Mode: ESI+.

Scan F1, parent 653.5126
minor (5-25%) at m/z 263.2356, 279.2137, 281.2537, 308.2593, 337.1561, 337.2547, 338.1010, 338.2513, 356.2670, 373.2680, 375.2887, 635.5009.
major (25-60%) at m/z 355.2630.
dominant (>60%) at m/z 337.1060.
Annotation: Ion formula probably C42H69O5+. This spectrum alone may not be enough to confirm it. RT = 6.8 min

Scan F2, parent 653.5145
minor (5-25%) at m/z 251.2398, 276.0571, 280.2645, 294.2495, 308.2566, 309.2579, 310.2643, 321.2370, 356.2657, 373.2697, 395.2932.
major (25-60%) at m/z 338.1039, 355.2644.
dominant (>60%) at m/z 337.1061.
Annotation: Ion formula probably C42H69O5+. This spectrum alone may not be enough to confirm it. RT = 6.8 min

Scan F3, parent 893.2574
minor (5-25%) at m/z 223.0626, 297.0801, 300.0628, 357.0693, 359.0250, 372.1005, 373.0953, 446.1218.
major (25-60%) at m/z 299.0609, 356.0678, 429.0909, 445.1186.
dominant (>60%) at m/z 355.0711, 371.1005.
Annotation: Reads as siloxane background ion. A better scan would help confirm this. RT = 6.8 min

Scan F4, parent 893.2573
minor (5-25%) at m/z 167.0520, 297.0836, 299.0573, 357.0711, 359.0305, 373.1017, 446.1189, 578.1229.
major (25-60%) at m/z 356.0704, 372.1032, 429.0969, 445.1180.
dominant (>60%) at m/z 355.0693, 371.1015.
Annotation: Reads as siloxane background ion. A better scan would help confirm this. RT = 6.8 min

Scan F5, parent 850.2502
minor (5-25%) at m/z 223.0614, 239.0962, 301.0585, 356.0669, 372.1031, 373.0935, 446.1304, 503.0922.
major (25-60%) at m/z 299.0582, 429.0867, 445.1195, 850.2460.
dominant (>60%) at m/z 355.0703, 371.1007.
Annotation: Reads as siloxane background ion. A better scan would help confirm this. RT = 6.8 min

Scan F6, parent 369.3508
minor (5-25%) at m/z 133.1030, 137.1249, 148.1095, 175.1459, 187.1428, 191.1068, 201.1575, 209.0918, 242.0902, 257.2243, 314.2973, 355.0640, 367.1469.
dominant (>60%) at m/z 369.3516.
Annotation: Ion formula C27H45+; adduct and structure open. A better scan would help confirm this. RT = 6.9 min

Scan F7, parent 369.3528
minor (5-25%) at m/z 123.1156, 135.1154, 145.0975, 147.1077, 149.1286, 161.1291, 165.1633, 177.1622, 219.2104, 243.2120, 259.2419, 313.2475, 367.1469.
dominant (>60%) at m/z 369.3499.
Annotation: Ion formula C27H45+; adduct and structure open. A better scan would help confirm this. RT = 6.9 min

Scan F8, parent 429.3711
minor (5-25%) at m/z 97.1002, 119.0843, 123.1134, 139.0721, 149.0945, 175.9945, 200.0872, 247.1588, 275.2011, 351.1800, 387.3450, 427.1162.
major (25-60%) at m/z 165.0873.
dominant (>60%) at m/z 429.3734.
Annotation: Ion formula C29H49O2+; adduct and structure open. A better scan would help confirm this. RT = 7.0 min

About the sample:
Source: Homo sapiens
Acquired on: maXis
Material: feces
Clinical group: healthy
Project: DrugMetabolism
